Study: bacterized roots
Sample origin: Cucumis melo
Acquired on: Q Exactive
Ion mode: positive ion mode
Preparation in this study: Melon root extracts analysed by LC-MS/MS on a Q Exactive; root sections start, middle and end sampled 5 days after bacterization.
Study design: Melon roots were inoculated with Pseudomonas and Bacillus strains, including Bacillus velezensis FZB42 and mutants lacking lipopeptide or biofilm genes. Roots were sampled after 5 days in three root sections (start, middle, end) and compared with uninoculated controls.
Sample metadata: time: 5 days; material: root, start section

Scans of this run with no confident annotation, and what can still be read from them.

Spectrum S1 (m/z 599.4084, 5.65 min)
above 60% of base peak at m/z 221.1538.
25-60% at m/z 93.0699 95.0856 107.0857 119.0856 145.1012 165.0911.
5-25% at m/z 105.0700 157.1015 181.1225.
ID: Ion formula probably C40H55O4+. Estimated probability 0.81.
Assigned peaks: 93.0699 C7H9+ | 95.0856 C7H11+ | 105.0700 C8H9+ | 107.0857 C8H11+ | 119.0856 C9H11+ | 145.1012 C11H13+ | 157.1015 C12H13+ | 165.0911 C10H13O2+ | 181.1225 C11H17O2+ | 221.1538 C14H21O2+

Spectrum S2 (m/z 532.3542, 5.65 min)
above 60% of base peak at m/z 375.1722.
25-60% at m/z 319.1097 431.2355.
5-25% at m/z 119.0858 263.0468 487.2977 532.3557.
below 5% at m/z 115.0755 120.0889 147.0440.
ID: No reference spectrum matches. No confident formula. Losses from the precursor: C2H7N to 487.2977. By mass alone: 119.0858 C9H11+.

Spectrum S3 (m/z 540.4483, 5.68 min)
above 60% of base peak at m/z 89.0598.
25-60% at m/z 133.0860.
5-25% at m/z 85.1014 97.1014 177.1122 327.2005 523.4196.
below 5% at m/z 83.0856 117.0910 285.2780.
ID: [M+NH4]+ of C28H58O8; a weak lead is CCCCCCCCCCCCCCOCCOCCOCCOCCOCCOCCOCCO or something close to it. Class: Organooxygen compounds. Estimated probability 0.53.
Candidates for C28H58O8 [M+NH4]+, with the chance of each: CCCCCCCCCCCCCCOCCOCCOCCOCCOCCOCCOCCO 53% | not listed 47%
Assigned peaks: 85.1014 C6H13+ | 97.1014 C7H13+ | 117.0910 C6H13O2+ | 285.2780 C18H37O2+ | 327.2005 C14H31O8+ | 523.4196 C28H59O8+

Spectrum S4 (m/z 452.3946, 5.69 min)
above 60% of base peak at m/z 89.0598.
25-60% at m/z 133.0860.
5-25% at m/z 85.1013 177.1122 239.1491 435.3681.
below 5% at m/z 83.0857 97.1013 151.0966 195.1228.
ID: [M+NH4]+ of C24H50O6; probably CCCCCCCCCCCCCCOCCOCCOCCOCCOCCO or a near isomer. Estimated probability 0.73.
Candidates for C24H50O6 [M+NH4]+, with the chance of each: CCCCCCCCCCCCCCOCCOCCOCCOCCOCCO 73% | not listed 27%
Assigned peaks: 85.1013 C6H13+ | 151.0966 C6H15O4+ | 239.1491 C10H23O6+ | 435.3681 C24H51O6+

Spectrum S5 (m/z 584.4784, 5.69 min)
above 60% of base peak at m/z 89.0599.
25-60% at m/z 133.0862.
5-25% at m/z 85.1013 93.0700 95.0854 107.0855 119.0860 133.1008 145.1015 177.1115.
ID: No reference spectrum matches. No confident formula. By mass alone: 145.1015 C11H13+, 133.1008 C10H13+, 133.0862 C6H13O3+, 119.0860 C9H11+, 107.0855 C8H11+, 95.0854 C7H11+, 93.0700 C7H9+, 89.0599 C4H9O2+, 85.1013 C6H13+. Possible markers: 133.0862 (polyethylene glycol unit), 89.0599 (polyethylene glycol unit).

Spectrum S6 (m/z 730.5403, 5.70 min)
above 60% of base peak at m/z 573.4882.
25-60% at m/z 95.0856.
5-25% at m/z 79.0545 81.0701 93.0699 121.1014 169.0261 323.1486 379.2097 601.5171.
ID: Likely formula C40H73O8P ([M+NH4]+, ion C40H77NO8P+). Class: Glycerophospholipids. Estimated probability 0.92.
Candidates for C40H73O8P [M+NH4]+, with the chance of each: CCC=CCC=CCC=CCCCCCCCCCC(=O)OC(COC(=O)CCCCCCCCCCCCCCC)COP(=O)(O)OC 10% | CCC=CCC=CCC=CCCCCCCCC(=O)OC(COC(=O)CCCCCCCCCCCCCCC)COP(=O)(O)OCCC (in silico) 5% | CCC=CCC=CCC=CCCCCCCCC(=O)OC(COC(=O)CCCCCCCCCCCCCCCCC)COP(=O)(O)OC 4% | not listed 81%
Assigned peaks: 79.0545 C6H7+ | 81.0701 C6H9+ | 93.0699 C7H9+ | 95.0856 C7H11+ | 121.1014 C9H13+ | 169.0261 C4H10O5P+ | 573.4882 C37H65O4+ | 601.5171 C39H69O4+

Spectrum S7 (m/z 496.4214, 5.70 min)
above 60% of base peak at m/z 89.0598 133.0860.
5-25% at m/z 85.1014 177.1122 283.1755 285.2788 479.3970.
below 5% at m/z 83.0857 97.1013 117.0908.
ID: [M+NH4]+ of C26H54O7; a weak lead is 3,6,9,12,15,18-Hexaoxadotriacontan-1-ol, CCCCCCCCCCCCCCOCCOCCOCCOCCOCCOCCO or something close to it. Estimated probability 0.59.
Candidates for C26H54O7 [M+NH4]+, with the chance of each: 3,6,9,12,15,18-Hexaoxadotriacontan-1-ol, CCCCCCCCCCCCCCOCCOCCOCCOCCOCCOCCO 59% | not listed 41%
Assigned peaks: 85.1014 C6H13+ | 283.1755 C12H27O7+

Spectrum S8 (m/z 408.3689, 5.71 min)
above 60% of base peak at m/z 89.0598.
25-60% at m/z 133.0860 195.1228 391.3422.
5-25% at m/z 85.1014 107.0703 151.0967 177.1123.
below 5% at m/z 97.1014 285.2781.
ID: [M+NH4]+ of C22H46O5; a weak lead is 2-[2-[2-(2-tetradecoxyethoxy)ethoxy]ethoxy]ethanol, CCCCCCCCCCCCCCOCCOCCOCCOCCO or something close to it. Class: Organooxygen compounds. Estimated probability 0.69.
Candidates for C22H46O5 [M+NH4]+, with the chance of each: 2-[2-[2-(2-tetradecoxyethoxy)ethoxy]ethoxy]ethanol, CCCCCCCCCCCCCCOCCOCCOCCOCCO 69% | not listed 31%
Assigned peaks: 85.1014 C6H13+ | 97.1014 C7H13+ | 107.0703 C4H11O3+ | 151.0967 C6H15O4+ | 195.1228 C8H19O5+ | 391.3422 C22H47O5+

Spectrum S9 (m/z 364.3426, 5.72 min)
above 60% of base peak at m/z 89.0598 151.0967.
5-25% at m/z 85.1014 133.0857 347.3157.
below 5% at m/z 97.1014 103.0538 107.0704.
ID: [M+NH4]+ of C20H42O4; a weak lead is 2-[2-(2-tetradecoxyethoxy)ethoxy]ethanol, CCCCCCCCCCCCCCOCCOCCOCCO or something close to it. Class: Organooxygen compounds. Estimated probability 0.61.
Candidates for C20H42O4 [M+NH4]+, with the chance of each: 2-[2-(2-tetradecoxyethoxy)ethoxy]ethanol, CCCCCCCCCCCCCCOCCOCCOCCO 61% | not listed 39%
Assigned peaks: 85.1014 C6H13+ | 107.0704 C4H11O3+ | 151.0967 C6H15O4+ | 347.3157 C20H43O4+

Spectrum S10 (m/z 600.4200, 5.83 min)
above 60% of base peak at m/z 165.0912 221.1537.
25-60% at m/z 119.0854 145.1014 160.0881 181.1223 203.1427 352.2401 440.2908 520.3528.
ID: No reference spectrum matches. No confident formula. By mass alone: 145.1014 C11H13+, 119.0854 C9H11+.

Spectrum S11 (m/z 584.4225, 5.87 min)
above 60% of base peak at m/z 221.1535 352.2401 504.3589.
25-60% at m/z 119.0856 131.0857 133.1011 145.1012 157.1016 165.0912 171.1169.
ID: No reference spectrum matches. Candidate ion formulas, none certain: C38H54N3O2+ 0.13. By mass alone: 171.1169 C13H15+, 157.1016 C12H13+, 145.1012 C11H13+, 133.1011 C10H13+, 131.0857 C10H11+, 119.0856 C9H11+.

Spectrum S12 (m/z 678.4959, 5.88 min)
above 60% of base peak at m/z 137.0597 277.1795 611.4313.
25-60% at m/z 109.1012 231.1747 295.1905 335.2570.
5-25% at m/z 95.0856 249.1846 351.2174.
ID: Likely formula C39H64O8 ([M+NH4]+, ion C39H68NO8+). Estimated probability 0.81.
Assigned peaks: 95.0856 C7H11+ | 109.1012 C8H13+ | 137.0597 C8H9O2+ | 231.1747 C16H23O+ | 249.1846 C16H25O2+ | 277.1795 C17H25O3+ | 295.1905 C17H27O4+ | 335.2570 C21H35O3+ | 351.2174 C20H31O5+ | 611.4313 C38H59O6+

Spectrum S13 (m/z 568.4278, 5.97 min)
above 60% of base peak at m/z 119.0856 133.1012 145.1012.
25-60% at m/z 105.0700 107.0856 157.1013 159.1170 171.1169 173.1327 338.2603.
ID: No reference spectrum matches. Candidate ion formulas, none certain: C36H59NO2P+ 0.11. By mass alone: 173.1327 C13H17+, 171.1169 C13H15+, 159.1170 C12H15+, 157.1013 C12H13+, 145.1012 C11H13+, 133.1012 C10H13+, 119.0856 C9H11+, 107.0856 C8H11+, 105.0700 C8H9+.

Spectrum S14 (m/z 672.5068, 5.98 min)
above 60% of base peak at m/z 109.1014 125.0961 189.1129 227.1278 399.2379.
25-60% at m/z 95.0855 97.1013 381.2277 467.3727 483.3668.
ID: Ion formula probably C37H70NO9+.
Assigned peaks: 95.0855 C7H11+ | 97.1013 C7H13+ | 109.1014 C8H13+ | 125.0961 C8H13O+ | 189.1129 C9H17O4+ | 227.1278 C12H19O4+ | 399.2379 C21H35O7+ | 467.3727 C28H51O5+ | 483.3668 C28H51O6+

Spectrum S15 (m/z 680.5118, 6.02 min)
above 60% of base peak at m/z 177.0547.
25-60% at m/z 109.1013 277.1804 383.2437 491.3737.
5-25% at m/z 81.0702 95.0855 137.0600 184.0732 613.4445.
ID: [M+NH4]+ of C39H66O8; a weak lead is COc1cc(C=CC(=O)OCCCCCCCCCCCCCCCCCCCCCCCCCC(=O)OCC(O)CO)ccc1O or something close to it. Class: Cinnamic acids and derivatives. Estimated probability 0.63.
Candidates for C39H66O8 [M+NH4]+, with the chance of each: COc1cc(C=CC(=O)OCCCCCCCCCCCCCCCCCCCCCCCCCC(=O)OCC(O)CO)ccc1O 63% | not listed 37%
Assigned peaks: 81.0702 C6H9+ | 95.0855 C7H11+ | 109.1013 C8H13+ | 137.0600 C8H9O2+ | 177.0547 C10H9O3+ | 184.0732 C9H12O4+• | 277.1804 C17H25O3+ | 383.2437 C21H35O6+ | 491.3737 C30H51O5+ | 613.4445 C38H61O6+

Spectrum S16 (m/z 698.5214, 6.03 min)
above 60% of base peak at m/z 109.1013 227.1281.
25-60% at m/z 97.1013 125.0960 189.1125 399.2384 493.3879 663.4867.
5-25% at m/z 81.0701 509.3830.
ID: Ion formula probably C39H72NO9+.
Assigned peaks: 81.0701 C6H9+ | 97.1013 C7H13+ | 109.1013 C8H13+ | 125.0960 C8H13O+ | 189.1125 C9H17O4+ | 227.1281 C12H19O4+ | 399.2384 C21H35O7+ | 493.3879 C30H53O5+ | 509.3830 C30H53O6+ | 663.4867 C39H67O8+

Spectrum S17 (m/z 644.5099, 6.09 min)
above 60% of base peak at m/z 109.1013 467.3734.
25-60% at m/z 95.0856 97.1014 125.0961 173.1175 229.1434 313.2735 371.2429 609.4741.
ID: Ion formula probably C36H70NO8+.
Assigned peaks: 95.0856 C7H11+ | 97.1014 C7H13+ | 109.1013 C8H13+ | 125.0961 C8H13O+ | 173.1175 C9H17O3+ | 229.1434 C12H21O4+ | 313.2735 C19H37O3+ | 371.2429 C20H35O6+ | 467.3734 C28H51O5+ | 609.4741 C36H65O7+

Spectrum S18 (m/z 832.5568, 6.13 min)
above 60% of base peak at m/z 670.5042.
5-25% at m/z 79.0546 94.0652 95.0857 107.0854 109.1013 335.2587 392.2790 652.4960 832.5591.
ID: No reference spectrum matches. No confident formula. Losses from the precursor: C6H10O5 to 670.5042. By mass alone: 109.1013 C8H13+, 107.0854 C8H11+, 95.0857 C7H11+, 94.0652 C6H8N+, 79.0546 C6H7+.

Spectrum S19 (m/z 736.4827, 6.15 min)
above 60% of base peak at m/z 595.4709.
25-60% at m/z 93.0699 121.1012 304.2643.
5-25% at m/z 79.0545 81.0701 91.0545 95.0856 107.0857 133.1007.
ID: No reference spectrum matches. No confident formula. By mass alone: 133.1007 C10H13+, 121.1012 C9H13+, 107.0857 C8H11+, 95.0856 C7H11+, 93.0699 C7H9+, 91.0545 C7H7+, 81.0701 C6H9+, 79.0545 C6H7+. Possible markers: 91.0545 (benzyl or tropylium).

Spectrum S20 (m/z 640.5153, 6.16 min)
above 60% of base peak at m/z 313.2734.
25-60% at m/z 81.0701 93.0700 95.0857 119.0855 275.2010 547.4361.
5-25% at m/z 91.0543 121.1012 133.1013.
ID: Ion formula probably C37H70NO7+.
Assigned peaks: 81.0701 C6H9+ | 91.0543 C7H7+ | 93.0700 C7H9+ | 95.0857 C7H11+ | 119.0855 C9H11+ | 121.1012 C9H13+ | 133.1013 C10H13+ | 275.2010 C18H27O2+ | 313.2734 C19H37O3+ | 547.4361 C34H59O5+

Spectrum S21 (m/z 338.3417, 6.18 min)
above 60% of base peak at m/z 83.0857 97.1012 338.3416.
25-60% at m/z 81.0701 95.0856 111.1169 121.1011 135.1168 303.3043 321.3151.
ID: Likely formula C22H43NO ([M+H]+, ion C22H44NO+). Estimated probability 0.98.
Assigned peaks: 81.0701 C6H9+ | 83.0857 C6H11+ | 95.0856 C7H11+ | 97.1012 C7H13+ | 111.1169 C8H15+ | 121.1011 C9H13+ | 135.1168 C10H15+ | 303.3043 C22H39+ | 321.3151 C22H41O+ | 338.3416 C22H44NO+ (precursor)

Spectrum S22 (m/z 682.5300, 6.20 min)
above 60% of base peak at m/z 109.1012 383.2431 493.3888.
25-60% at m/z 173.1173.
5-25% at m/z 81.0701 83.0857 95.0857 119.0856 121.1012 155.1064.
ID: Ion formula probably C39H72NO8+.
Assigned peaks: 81.0701 C6H9+ | 83.0857 C6H11+ | 95.0857 C7H11+ | 109.1012 C8H13+ | 119.0856 C9H11+ | 121.1012 C9H13+ | 155.1064 C9H15O2+ | 173.1173 C9H17O3+ | 383.2431 C21H35O6+ | 493.3888 C30H53O5+

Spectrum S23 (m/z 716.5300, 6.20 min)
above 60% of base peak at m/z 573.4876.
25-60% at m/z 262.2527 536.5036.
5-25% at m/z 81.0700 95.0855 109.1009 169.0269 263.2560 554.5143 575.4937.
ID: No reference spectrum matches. Candidate ion formulas, none certain: C39H74NO10+ 0.47. By mass alone: 109.1009 C8H13+, 95.0855 C7H11+, 81.0700 C6H9+.

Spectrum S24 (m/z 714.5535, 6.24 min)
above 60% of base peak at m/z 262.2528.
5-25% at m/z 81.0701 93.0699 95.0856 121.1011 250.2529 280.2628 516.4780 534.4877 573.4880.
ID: A weak lead: HexCer 34:2;O3, C40H75NO9, [M+H]+. Estimated probability 0.63.
Assigned peaks: 81.0701 C6H9+ | 93.0699 C7H9+ | 95.0856 C7H11+ | 121.1011 C9H13+ | 250.2529 C17H32N+ | 262.2528 C18H32N+ | 280.2628 C18H34NO+ | 516.4780 C34H62NO2+ | 534.4877 C34H64NO3+ | 573.4880 C37H65O4+

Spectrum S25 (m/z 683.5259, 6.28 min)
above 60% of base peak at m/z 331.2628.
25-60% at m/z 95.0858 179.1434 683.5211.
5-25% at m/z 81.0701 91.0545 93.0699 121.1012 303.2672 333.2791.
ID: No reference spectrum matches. Candidate ion formulas, none certain: C43H71O6+ 0.77. The first would be C43H70O6 as [M+H]+. Under C43H71O6+: assigned ions: 333.2791 C22H37O2+, 331.2628 C22H35O2+, 303.2672 C21H35O+, 179.1434 C12H19O+, 121.1012 C9H13+, 95.0858 C7H11+, 93.0699 C7H9+, 91.0545 C7H7+, 81.0701 C6H9+.

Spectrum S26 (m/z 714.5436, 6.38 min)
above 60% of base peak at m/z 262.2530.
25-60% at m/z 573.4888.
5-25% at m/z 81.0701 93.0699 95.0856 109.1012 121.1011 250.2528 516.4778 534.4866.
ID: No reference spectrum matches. Candidate ion formulas, none certain: C40H77NO7P+ 0.85; C47H72NO4+ 0.12. The first would be C40H76NO7P as [M+H]+. Under C40H77NO7P+: main product ions: 573.4888 C37H65O4+, 534.4866 C34H64NO3+, 516.4778 C34H62NO2+, 262.2530 C18H32N+, 250.2528 C17H32N+, 121.1011 C9H13+, 109.1012 C8H13+, 95.0856 C7H11+, 93.0699 C7H9+, 81.0701 C6H9+.

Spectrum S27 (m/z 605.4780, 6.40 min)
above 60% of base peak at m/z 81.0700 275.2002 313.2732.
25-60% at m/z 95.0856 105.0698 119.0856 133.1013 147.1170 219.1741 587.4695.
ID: Ion formula probably C37H65O6+.
Assigned peaks: 81.0700 C6H9+ | 95.0856 C7H11+ | 105.0698 C8H9+ | 119.0856 C9H11+ | 133.1013 C10H13+ | 147.1170 C11H15+ | 219.1741 C15H23O+ | 275.2002 C18H27O2+ | 313.2732 C19H37O3+ | 587.4695 C37H63O5+

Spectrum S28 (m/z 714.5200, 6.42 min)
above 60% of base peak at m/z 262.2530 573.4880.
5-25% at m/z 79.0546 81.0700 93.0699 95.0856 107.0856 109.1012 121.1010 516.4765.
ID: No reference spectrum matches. No confident formula. By mass alone: 121.1010 C9H13+, 109.1012 C8H13+, 107.0856 C8H11+, 95.0856 C7H11+, 93.0699 C7H9+, 81.0700 C6H9+, 79.0546 C6H7+.

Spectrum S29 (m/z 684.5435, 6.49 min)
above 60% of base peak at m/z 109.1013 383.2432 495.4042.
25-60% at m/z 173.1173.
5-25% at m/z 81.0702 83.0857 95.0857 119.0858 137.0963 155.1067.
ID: Ion formula probably C39H74NO8+.
Assigned peaks: 81.0702 C6H9+ | 83.0857 C6H11+ | 95.0857 C7H11+ | 109.1013 C8H13+ | 119.0858 C9H11+ | 137.0963 C9H13O+ | 155.1067 C9H15O2+ | 173.1173 C9H17O3+ | 383.2432 C21H35O6+ | 495.4042 C30H55O5+

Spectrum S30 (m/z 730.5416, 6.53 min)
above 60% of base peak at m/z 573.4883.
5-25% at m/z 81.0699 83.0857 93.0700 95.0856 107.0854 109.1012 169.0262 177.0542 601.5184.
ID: Ion formula probably C40H77NO8P+. Estimated probability 0.55.
Assigned peaks: 81.0699 C6H9+ | 83.0857 C6H11+ | 93.0700 C7H9+ | 95.0856 C7H11+ | 107.0854 C8H11+ | 109.1012 C8H13+ | 169.0262 C4H10O5P+ | 177.0542 C10H9O3+ | 573.4883 C37H65O4+ | 601.5184 C39H69O4+
